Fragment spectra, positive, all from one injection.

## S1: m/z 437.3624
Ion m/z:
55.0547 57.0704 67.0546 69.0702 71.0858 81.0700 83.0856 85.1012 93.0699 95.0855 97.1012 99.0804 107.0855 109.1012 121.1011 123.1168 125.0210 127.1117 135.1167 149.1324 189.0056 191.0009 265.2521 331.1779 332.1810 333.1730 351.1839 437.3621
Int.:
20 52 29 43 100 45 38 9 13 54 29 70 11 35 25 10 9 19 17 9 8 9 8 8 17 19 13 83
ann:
[C4H7+] [C4H9+] [C5H7+] [C5H9+] [C5H11+] [C6H9+] [C6H11+] [C6H13+] [C7H9+] [C7H11+] [C7H13+] [C6H11O+] [C8H11+] [C8H13+] [C9H13+] [C9H15+] - [C8H15O+] [C10H15+] [C11H17+] - - [C18H33O+] - - - - [precursor]
Best ion formula, uncertain: C27H49O4+. RT = 8.7 min

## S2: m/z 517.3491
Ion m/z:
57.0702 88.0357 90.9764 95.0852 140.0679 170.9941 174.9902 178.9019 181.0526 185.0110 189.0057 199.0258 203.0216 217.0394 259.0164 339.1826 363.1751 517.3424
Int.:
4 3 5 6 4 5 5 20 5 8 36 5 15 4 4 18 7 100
Low-mass fragments fit 95.0852 C7H11+, 57.0702 C4H9+. RT = 8.8 min

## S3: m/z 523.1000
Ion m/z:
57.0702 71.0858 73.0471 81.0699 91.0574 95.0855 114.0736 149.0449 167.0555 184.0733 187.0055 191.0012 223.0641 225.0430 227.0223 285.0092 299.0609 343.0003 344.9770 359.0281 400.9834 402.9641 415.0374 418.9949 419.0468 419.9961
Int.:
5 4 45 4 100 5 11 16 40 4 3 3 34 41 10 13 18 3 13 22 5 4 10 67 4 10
Likely siloxane background ion. Confidence 0.95. RT = 8.8 min

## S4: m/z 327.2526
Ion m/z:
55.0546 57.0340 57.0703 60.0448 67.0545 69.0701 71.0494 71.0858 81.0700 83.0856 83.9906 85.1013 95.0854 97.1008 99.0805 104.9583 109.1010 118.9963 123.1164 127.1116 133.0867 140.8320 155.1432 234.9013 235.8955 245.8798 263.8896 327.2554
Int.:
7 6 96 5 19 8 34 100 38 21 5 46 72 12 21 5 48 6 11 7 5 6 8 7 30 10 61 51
Candidate ion formulas, none certain: C19H35O4+ 0.71. Top candidate: [M+H]+ of C19H34O4. If C19H35O4+: fragments: 155.1432 C10H19O+, 127.1116 C8H15O+, 123.1164 C9H15+, 109.1010 C8H13+, 99.0805 C6H11O+, 97.1008 C7H13+, 95.0854 C7H11+, 85.1013 C6H13+, 83.0856 C6H11+, 81.0700 C6H9+, 71.0858 C5H11+, 71.0494 C4H7O+, 69.0701 C5H9+, 67.0545 C5H7+, 57.0703 C4H9+, 57.0340 C3H5O+, 55.0546 C4H7+. RT = 8.7 min

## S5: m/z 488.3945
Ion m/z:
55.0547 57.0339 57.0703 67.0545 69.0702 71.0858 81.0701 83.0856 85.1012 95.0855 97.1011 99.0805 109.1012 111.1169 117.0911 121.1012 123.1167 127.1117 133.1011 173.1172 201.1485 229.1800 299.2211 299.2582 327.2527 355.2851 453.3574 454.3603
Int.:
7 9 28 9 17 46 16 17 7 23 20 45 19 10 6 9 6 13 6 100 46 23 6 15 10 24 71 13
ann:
[C4H7+] [C3H5O+] [C4H9+] [C5H7+] [C5H9+] [C5H11+] [C6H9+] [C6H11+] [C6H13+] [C7H11+] [C7H13+] [C6H11O+] [C8H13+] [C8H15+] [C6H13O2+] [C9H13+] [C9H15+] [C8H15O+] [C10H13+] [C9H17O3+] [C11H21O3+] [C13H25O3+] [C17H31O4+] [C18H35O3+] [C19H35O4+] [C21H39O4+] [C27H49O5+] -
Best ion formula, uncertain: C27H54NO6+. RT = 8.8 min

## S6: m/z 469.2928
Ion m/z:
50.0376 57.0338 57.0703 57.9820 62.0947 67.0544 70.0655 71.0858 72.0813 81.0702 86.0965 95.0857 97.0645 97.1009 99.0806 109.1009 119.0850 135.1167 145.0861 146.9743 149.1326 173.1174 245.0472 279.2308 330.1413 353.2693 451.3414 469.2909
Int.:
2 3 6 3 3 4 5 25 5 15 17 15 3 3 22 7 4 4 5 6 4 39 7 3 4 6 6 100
Low-mass fragments fit 173.1174 C9H17O3+, 149.1326 C11H17+, 145.0861 C7H13O3+, 135.1167 C10H15+, 119.0850 C9H11+, 109.1009 C8H13+, 99.0806 C6H11O+, 97.1009 C7H13+, 95.0857 C7H11+, 86.0965 C5H12N+, 81.0702 C6H9+, 72.0813 C4H10N+, 71.0858 C5H11+, 70.0655 C4H8N+, 67.0544 C5H7+, 57.0703 C4H9+, 57.0338 C3H5O+. RT = 8.7 min

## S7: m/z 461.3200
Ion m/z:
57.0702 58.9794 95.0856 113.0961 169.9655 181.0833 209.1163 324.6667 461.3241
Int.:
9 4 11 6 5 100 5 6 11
Low-mass fragments fit 113.0961 C7H13O+, 95.0856 C7H11+, 57.0702 C4H9+. RT = 8.8 min

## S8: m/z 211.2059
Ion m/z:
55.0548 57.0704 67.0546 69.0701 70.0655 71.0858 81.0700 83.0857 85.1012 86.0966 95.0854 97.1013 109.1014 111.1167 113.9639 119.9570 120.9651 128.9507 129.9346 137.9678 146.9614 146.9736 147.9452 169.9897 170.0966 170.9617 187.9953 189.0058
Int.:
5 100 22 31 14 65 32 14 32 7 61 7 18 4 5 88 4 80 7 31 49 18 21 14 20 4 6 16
Low-mass fragments fit 109.1014 C8H13+, 97.1013 C7H13+, 95.0854 C7H11+, 85.1012 C6H13+, 83.0857 C6H11+, 81.0700 C6H9+, 71.0858 C5H11+, 69.0701 C5H9+, 67.0546 C5H7+, 57.0704 C4H9+, 55.0548 C4H7+. RT = 8.8 min

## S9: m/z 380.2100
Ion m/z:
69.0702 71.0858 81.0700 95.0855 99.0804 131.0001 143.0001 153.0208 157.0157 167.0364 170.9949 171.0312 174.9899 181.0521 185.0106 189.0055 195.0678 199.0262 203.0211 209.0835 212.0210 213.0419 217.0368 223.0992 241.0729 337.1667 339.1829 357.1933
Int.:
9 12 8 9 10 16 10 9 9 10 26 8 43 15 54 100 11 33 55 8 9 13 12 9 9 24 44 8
Likely metal adduct ion. Confidence 0.87. RT = 8.8 min

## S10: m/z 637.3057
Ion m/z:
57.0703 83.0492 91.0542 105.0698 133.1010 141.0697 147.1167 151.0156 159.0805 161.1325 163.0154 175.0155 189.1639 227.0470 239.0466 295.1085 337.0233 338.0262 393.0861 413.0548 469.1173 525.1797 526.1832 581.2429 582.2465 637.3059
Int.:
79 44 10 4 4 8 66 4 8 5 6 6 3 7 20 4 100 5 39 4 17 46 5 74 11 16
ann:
[C4H9+] [C5H7O+] [C7H7+] - [C10H13+] [C11H9+] [C11H15+] - [C11H11O+] [C12H17+] [C5H8O4P+] [C6H8O4P+] - [C10H12O4P+] [C11H12O4P+] [C15H20O4P+] [C11H15O8P2+] - [C15H23O8P2+] [C17H19O8P2+] [C21H27O8P2+] [C25H35O8P2+] - [C29H43O8P2+] - [precursor]
Best ion formula, uncertain: C33H51O8P2+. Confidence 0.66. RT = 8.7 min.
Possible structures for C33H50O8P2 [M+H]+ (probability): CC(C)(C)c1ccc(OP2(=O)OCC3(CO2)COP(=O)(Oc2ccc(C(C)(C)C)cc2C(C)(C)C)OC3)c(C(C)(C)C)c1, p=0.49 | other, p=0.51

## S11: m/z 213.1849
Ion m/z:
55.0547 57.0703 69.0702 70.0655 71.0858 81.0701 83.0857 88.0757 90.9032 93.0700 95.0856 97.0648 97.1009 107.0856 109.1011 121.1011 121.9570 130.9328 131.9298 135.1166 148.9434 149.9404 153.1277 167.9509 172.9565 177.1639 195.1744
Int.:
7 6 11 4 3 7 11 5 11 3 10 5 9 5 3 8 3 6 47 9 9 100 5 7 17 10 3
Likely inorganic or metal-containing ion. Confidence 0.80. RT = 8.8 min

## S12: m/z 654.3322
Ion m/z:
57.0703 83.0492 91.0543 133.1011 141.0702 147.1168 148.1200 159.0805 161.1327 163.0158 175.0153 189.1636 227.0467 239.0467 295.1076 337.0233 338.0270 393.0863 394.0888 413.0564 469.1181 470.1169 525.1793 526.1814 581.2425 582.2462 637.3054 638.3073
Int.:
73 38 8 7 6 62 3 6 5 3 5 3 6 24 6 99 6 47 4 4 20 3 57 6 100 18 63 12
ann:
[C4H9+] [C5H7O+] [C7H7+] [C10H13+] [C11H9+] [C11H15+] - [C11H11O+] [C12H17+] - [C6H8O4P+] - [C10H12O4P+] [C11H12O4P+] [C8H25O7P2+] [C11H15O8P2+] - [C15H23O8P2+] - - [C21H27O8P2+] - [C25H35O8P2+] - [C29H43O8P2+] - [C33H51O8P2+] -
Tentatively CC(C)(C)c1ccc(OP2(=O)OCC3(CO2)COP(=O)(Oc2ccc(C(C)(C)C)cc2C(C)(C)C)OC3)c(C(C)(C)C)c1 (C33H50O8P2, [M+NH4]+). Confidence 0.50. RT = 8.7 min.
Possible structures for C33H50O8P2 [M+NH4]+ (probability): CC(C)(C)c1ccc(OP2(=O)OCC3(CO2)COP(=O)(Oc2ccc(C(C)(C)C)cc2C(C)(C)C)OC3)c(C(C)(C)C)c1, p=0.50 | other, p=0.50

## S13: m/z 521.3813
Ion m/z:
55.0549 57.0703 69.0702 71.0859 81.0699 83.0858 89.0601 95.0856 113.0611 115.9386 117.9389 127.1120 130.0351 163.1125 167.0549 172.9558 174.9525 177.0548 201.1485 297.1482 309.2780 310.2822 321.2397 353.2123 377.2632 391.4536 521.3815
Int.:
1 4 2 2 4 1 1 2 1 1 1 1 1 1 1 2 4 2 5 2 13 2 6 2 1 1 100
Low-mass fragments fit 127.1120 C8H15O+, 95.0856 C7H11+, 89.0601 C4H9O2+, 83.0858 C6H11+, 81.0699 C6H9+, 71.0859 C5H11+, 69.0702 C5H9+, 57.0703 C4H9+, 55.0549 C4H7+. RT = 8.8 min

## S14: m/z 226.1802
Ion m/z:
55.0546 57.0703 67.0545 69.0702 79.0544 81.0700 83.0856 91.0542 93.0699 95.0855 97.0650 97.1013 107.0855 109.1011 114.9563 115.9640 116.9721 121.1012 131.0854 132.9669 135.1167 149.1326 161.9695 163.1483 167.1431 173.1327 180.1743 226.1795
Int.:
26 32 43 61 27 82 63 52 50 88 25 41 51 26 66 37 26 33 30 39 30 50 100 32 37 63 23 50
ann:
[C4H7+] [C4H9+] [C5H7+] [C5H9+] [C6H7+] [C6H9+] [C6H11+] [C7H7+] [C7H9+] [C7H11+] [C6H9O+] [C7H13+] [C8H11+] [C8H13+] - - - [C9H13+] [C10H11+] - [C10H15+] [C11H17+] - [C12H19+] [C11H19O+] [C13H17+] [C12H22N+] [precursor]
Ion formula C13H24NO2+; adduct and structure open. Confidence 1.00. RT = 8.8 min

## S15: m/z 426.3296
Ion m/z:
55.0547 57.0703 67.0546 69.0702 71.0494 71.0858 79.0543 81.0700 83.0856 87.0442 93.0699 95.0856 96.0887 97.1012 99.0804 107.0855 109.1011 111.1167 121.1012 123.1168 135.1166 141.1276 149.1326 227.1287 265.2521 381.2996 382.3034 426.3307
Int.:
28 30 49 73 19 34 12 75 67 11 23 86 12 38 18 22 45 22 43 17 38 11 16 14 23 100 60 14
Ion formula C25H45O5+; adduct and structure open. The selected precursor is its M+1 isotope peak. Confidence 0.94. RT = 8.7 min

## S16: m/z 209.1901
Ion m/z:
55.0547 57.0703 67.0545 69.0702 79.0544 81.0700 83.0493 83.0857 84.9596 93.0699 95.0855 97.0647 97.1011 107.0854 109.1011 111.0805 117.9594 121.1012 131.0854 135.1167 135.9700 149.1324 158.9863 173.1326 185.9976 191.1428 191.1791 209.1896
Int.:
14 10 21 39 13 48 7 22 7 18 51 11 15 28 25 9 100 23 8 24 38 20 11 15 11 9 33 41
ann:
[C4H7+] [C4H9+] [C5H7+] [C5H9+] [C6H7+] [C6H9+] [C5H7O+] [C6H11+] - [C7H9+] [C7H11+] [C6H9O+] [C7H13+] [C8H11+] [C8H13+] [C7H11O+] - [C9H13+] - [C10H15+] - [C11H17+] - - - - [C14H23+] [precursor]
Ion formula C14H25O+; adduct and structure open. Confidence 1.00. RT = 8.8 min

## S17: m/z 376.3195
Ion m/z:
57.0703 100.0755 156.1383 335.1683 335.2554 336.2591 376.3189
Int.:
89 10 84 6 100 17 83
Low-mass fragments fit 156.1383 C9H18NO+, 100.0755 C5H10NO+, 57.0703 C4H9+. RT = 8.7 min

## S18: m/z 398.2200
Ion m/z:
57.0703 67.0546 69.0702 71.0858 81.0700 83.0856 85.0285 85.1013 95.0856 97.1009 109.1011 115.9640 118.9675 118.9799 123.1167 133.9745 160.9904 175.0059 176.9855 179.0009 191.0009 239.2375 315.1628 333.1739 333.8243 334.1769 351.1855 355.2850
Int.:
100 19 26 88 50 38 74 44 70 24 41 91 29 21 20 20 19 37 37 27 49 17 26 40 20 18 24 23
Low-mass fragments fit 123.1167 C9H15+, 109.1011 C8H13+, 97.1009 C7H13+, 95.0856 C7H11+, 85.1013 C6H13+, 85.0285 C4H5O2+, 83.0856 C6H11+, 81.0700 C6H9+, 71.0858 C5H11+, 69.0702 C5H9+, 67.0546 C5H7+, 57.0703 C4H9+. RT = 8.7 min

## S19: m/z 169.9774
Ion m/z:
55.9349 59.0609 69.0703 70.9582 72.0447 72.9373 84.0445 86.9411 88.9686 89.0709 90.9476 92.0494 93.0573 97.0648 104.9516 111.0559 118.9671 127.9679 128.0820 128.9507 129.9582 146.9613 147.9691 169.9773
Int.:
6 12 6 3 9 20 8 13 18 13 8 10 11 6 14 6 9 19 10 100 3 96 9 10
Likely inorganic or metal-containing ion. Confidence 0.80. RT = 8.7 min

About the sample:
Source given for the study: food fermentation metagenome
Instrument: Q Exactive
Study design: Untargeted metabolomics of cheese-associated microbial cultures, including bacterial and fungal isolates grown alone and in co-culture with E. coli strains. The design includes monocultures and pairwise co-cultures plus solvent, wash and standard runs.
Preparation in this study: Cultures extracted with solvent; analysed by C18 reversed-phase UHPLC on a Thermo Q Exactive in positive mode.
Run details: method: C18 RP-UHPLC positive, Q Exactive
Project: cheese cultures - Jan 2018
Accession: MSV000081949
